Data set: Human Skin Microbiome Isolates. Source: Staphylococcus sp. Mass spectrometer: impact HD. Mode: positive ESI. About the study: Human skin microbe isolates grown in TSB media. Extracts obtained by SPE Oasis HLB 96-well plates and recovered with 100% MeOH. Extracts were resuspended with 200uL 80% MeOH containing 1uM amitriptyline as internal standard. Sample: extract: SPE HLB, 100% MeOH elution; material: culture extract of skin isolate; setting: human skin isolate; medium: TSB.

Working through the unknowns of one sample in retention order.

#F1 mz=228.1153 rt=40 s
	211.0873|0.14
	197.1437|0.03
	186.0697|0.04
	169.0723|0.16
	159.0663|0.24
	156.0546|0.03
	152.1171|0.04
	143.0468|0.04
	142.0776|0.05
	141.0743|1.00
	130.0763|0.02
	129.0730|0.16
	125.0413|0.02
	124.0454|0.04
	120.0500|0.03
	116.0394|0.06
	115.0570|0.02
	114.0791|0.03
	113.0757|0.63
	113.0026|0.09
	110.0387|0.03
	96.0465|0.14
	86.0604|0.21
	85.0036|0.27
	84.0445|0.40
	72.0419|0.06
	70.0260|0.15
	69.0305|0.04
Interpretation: Losses from the precursor: NH3 to 211.0873. Low-mass fragments fit 86.0604 C4H8NO+, 84.0445 C4H6NO+.

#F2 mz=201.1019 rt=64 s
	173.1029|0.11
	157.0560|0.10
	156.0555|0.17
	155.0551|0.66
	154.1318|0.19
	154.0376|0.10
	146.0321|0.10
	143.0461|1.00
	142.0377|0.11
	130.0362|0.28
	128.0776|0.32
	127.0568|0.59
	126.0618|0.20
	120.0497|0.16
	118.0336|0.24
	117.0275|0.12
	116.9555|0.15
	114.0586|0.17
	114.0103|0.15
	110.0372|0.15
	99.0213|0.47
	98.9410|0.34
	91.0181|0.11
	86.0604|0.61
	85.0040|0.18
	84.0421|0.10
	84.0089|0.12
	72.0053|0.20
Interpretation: Losses from the precursor: C3H9NO2 to 110.0372. Low-mass fragments fit 86.0604 C4H8NO+.

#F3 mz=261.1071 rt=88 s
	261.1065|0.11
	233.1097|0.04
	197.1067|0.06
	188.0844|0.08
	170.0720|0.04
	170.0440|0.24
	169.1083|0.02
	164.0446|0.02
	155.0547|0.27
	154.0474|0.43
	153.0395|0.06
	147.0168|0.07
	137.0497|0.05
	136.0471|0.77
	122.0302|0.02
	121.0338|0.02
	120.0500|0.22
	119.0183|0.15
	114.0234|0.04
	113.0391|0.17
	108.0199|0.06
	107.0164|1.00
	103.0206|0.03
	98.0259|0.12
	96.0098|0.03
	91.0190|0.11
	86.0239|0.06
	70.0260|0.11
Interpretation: Losses from the precursor: C3H9NO2 to 170.0440. Low-mass fragments fit 113.0391 C9H5+, 86.0239 C3H4NO2+.

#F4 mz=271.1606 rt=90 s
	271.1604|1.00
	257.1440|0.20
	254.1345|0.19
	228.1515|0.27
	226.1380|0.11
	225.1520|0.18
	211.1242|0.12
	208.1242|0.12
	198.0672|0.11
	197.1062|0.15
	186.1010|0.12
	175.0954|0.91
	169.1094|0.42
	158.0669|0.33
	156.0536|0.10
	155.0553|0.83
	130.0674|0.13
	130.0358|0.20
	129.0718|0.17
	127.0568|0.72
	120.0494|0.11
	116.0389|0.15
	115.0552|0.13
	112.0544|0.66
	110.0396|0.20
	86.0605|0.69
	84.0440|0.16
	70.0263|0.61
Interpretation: Losses from the precursor: NH3 to 254.1345, CH3NO to 226.1380. Low-mass fragments fit 86.0605 C4H8NO+.

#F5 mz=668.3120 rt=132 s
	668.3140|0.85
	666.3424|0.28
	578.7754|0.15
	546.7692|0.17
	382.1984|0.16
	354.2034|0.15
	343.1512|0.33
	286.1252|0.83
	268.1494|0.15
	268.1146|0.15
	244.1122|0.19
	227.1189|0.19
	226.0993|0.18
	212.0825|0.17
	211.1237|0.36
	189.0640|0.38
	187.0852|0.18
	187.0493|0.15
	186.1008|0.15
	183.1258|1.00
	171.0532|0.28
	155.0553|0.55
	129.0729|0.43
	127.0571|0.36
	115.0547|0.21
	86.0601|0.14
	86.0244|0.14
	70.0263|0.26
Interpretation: Low-mass fragments fit 115.0547 C9H7+, 86.0601 C4H8NO+.

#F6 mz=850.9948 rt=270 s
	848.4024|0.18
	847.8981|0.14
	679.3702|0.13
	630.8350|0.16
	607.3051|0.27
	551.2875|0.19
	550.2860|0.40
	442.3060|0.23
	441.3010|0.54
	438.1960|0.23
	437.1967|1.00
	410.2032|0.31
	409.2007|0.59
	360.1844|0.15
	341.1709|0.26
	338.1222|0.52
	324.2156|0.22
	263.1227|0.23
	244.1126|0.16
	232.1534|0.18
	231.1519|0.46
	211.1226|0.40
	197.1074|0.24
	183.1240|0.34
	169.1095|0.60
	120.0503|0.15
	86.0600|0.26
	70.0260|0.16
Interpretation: Low-mass fragments fit 86.0600 C4H8NO+.
